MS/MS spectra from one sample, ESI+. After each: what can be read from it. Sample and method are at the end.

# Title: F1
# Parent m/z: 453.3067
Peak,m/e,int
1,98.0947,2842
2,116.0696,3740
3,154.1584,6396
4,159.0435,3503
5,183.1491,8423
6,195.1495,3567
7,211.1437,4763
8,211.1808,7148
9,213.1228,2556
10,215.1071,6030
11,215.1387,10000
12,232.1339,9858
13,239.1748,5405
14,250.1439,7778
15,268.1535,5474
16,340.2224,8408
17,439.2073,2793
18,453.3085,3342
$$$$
Tentative composition C23H41N4O5+. A better scan would help confirm this. Estimated probability 0.74. Elutes at 5.6 min.
Annotated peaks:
  453.3085 C23H41N4O5+ precursor
  268.1535 C14H22NO4+
  250.1439 C14H20NO3+
  232.1339 C14H18NO2+
  215.1387 C10H19N2O3+
  215.1071 C14H15O2+
  213.1228 C10H17N2O3+
  211.1808 C12H23N2O+
  211.1437 C11H19N2O2+
  195.1495 C11H19N2O+
  183.1491 C10H19N2O+
  159.0435 C10H7O2+
  154.1584 C10H20N+
  116.0696 C5H10NO2+
  98.0947 C6H12N+

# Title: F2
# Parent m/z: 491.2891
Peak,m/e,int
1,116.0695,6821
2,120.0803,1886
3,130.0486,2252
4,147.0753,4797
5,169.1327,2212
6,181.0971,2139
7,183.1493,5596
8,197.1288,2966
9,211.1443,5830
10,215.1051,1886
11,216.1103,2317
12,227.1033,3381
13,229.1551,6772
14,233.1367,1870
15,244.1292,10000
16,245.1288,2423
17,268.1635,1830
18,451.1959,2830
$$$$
Tentative composition C25H39N4O6+. This ion alone may not settle the call. Estimated probability 0.51. Elutes at 5.4 min.
Annotated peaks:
  268.1635 C13H22N3O3+
  216.1103 C12H14N3O+
  215.1051 C14H15O2+
  183.1493 C10H19N2O+
  181.0971 C9H13N2O2+
  169.1327 C9H17N2O+
  147.0753 C5H11N2O3+
  130.0486 C5H8NO3+
  116.0695 C5H10NO2+

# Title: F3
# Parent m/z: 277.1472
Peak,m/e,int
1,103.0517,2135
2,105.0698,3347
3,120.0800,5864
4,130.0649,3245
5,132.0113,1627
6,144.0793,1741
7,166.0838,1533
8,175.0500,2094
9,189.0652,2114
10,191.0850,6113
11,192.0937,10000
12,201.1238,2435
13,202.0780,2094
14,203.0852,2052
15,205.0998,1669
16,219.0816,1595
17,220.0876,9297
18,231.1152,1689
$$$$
No annotation. Elutes at 5.4 min.

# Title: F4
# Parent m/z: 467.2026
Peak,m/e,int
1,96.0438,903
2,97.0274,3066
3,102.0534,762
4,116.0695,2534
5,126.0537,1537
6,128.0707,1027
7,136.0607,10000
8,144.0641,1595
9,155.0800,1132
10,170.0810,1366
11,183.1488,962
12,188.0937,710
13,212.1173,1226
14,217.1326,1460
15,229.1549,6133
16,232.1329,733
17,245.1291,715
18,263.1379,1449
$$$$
Tentative composition C22H31N2O9+. This ion alone may not settle the call. Estimated probability 0.66. Elutes at 5.5 min.
Annotated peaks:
  232.1329 C14H18NO2+
  217.1326 C13H17N2O+
  183.1488 C10H19N2O+
  170.0810 C8H12NO3+
  155.0800 C7H11N2O2+
  144.0641 C6H10NO3+
  136.0607 C4H10NO4+
  128.0707 C6H10NO2+
  126.0537 C6H8NO2+
  116.0695 C5H10NO2+
  102.0534 C4H8NO2+
  97.0274 C5H5O2+
  96.0438 C5H6NO+

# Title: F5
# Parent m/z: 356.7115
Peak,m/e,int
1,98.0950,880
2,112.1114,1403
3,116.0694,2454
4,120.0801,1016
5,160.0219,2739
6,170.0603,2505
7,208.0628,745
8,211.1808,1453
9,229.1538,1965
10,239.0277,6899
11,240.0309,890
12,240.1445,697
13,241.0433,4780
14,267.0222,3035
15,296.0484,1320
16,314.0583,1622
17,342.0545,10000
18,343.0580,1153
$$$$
Small ions: 116.0694 C5H10NO2+, 112.1114 C7H14N+, 98.0950 C6H12N+. Elutes at 5.5 min.

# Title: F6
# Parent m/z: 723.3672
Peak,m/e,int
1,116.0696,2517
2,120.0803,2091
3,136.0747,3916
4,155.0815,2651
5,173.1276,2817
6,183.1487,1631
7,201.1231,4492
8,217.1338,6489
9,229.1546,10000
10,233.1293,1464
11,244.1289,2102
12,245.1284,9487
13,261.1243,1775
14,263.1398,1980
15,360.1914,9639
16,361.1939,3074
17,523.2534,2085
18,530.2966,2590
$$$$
Ion C37H51N6O9+, likely [M+H]+ of C37H50N6O9; structure open. Estimated probability 0.80. Elutes at 5.6 min.
Annotated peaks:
  217.1338 C13H17N2O+
  201.1231 C9H17N2O3+
  183.1487 C10H19N2O+
  173.1276 C8H17N2O2+
  155.0815 C7H11N2O2+
  136.0747 C8H10NO+
  116.0696 C5H10NO2+

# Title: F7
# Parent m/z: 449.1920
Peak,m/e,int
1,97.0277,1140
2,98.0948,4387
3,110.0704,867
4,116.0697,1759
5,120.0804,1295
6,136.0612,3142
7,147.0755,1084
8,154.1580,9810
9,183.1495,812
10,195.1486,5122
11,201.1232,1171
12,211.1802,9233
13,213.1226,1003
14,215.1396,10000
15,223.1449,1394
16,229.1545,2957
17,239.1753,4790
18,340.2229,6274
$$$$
Small ions: 154.1580 C10H20N+, 116.0697 C5H10NO2+, 98.0948 C6H12N+. Elutes at 5.5 min.

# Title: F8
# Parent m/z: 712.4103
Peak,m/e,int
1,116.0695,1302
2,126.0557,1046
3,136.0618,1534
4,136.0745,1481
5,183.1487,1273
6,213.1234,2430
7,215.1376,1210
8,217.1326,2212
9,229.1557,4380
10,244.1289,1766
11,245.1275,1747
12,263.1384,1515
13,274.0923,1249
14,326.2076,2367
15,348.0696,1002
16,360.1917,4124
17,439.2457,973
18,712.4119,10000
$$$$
Small ions: 126.0557 C6H8NO2+, 116.0695 C5H10NO2+. Elutes at 5.5 min.

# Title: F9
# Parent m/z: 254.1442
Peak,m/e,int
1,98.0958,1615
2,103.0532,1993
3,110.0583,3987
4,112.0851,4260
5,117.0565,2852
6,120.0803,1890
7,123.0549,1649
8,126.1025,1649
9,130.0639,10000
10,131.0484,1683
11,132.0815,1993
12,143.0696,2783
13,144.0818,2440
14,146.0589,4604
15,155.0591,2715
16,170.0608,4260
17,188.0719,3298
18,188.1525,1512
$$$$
Small ions: 98.0958 C6H12N+. Elutes at 5.4 min.

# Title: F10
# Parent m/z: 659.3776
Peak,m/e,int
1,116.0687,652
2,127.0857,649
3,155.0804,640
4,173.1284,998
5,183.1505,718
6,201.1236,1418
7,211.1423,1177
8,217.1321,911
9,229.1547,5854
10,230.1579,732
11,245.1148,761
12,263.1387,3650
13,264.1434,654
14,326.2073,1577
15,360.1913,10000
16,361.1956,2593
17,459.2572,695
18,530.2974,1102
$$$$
Ion C33H51N6O8+, likely [M+H]+ of C33H50N6O8; structure open. Class: Polypeptides. Estimated probability 0.86. Elutes at 5.6 min.
Annotated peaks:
  217.1321 C13H17N2O+
  211.1423 C11H19N2O2+
  173.1284 C8H17N2O2+
  155.0804 C7H11N2O2+
  127.0857 C6H11N2O+
  116.0687 C5H10NO2+

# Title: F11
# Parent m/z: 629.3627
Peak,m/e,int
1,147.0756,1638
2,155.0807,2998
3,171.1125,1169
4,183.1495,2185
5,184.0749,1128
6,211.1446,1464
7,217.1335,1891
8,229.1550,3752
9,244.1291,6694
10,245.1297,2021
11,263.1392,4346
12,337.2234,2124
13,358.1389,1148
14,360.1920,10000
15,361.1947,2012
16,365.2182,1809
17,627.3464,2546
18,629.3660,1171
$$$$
Ion C32H49N6O7+, likely [M+H]+ of C32H48N6O7; structure open. Estimated probability 0.77. Elutes at 5.6 min.
Annotated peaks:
  629.3660 C32H49N6O7+ precursor
  358.1389 C18H20N3O5+
  217.1335 C13H17N2O+
  184.0749 C12H10NO+
  183.1495 C10H19N2O+
  171.1125 C8H15N2O2+
  155.0807 C7H11N2O2+
  147.0756 C5H11N2O3+

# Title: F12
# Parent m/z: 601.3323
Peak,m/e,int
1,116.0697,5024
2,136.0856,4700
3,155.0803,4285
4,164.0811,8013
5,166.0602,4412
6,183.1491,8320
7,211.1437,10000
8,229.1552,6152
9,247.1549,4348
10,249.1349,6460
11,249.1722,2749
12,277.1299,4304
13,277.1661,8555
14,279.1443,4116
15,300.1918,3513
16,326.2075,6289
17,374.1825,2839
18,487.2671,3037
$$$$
Ion C30H45N6O7+, likely [M+H]+ of C30H44N6O7; structure open. Class: Polypeptides. A better scan would help confirm this. Estimated probability 0.85. Elutes at 5.5 min.
Annotated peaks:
  374.1825 C18H24N5O4+
  211.1437 C11H19N2O2+
  183.1491 C10H19N2O+
  166.0602 C7H8N3O2+
  164.0811 C8H10N3O+
  155.0803 C7H11N2O2+
  136.0856 C7H10N3+
  116.0697 C5H10NO2+

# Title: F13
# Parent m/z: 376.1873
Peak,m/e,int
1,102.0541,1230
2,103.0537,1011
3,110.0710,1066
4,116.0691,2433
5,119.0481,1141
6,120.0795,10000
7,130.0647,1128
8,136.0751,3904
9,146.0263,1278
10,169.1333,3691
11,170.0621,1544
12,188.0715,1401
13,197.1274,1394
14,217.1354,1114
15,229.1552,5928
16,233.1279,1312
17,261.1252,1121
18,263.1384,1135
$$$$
Small ions: 116.0691 C5H10NO2+, 102.0541 C4H8NO2+. Formula candidates: C16H30N3O5S+, score 0.10. Elutes at 5.4 min.

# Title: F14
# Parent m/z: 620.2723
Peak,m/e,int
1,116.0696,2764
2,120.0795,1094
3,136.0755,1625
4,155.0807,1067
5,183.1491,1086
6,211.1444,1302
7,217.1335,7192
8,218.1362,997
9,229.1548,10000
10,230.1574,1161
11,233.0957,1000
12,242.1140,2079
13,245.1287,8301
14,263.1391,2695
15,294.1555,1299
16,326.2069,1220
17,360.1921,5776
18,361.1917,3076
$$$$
Ion C29H42N5O8S+, likely [M+H]+ of C29H41N5O8S; structure open. Class: Polypeptides. Estimated probability 0.85. Elutes at 5.6 min.
Annotated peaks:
  183.1491 C10H19N2O+
  155.0807 C7H11N2O2+
  136.0755 C8H10NO+
  116.0696 C5H10NO2+
Possible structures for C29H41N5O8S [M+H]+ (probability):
  21% CSCCC(NC(=O)C(N)CCC(=O)O)C(=O)N1CCCC1C(=O)NC(Cc1ccccc1)C(=O)N1CCCC1C(=O)O (in silico)
  79% none of these

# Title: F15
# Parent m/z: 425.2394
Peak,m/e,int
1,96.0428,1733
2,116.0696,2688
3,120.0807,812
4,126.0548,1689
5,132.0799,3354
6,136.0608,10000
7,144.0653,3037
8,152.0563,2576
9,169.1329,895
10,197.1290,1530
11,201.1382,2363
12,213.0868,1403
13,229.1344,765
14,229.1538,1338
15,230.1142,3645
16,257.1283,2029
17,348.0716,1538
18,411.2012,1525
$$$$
Small ions: 116.0696 C5H10NO2+. Formula candidates: C25H33N2O4+, score 0.16. Elutes at 5.4 min.

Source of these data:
Organism: Photorhabdus or Xenorhabdus
Acquired on: impact
Study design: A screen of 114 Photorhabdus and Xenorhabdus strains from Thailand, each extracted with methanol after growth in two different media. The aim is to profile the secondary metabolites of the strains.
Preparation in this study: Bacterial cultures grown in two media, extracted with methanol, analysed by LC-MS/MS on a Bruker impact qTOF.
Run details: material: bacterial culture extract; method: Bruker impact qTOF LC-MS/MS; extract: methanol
Data set: PhotoXeno Thai screen
Tags: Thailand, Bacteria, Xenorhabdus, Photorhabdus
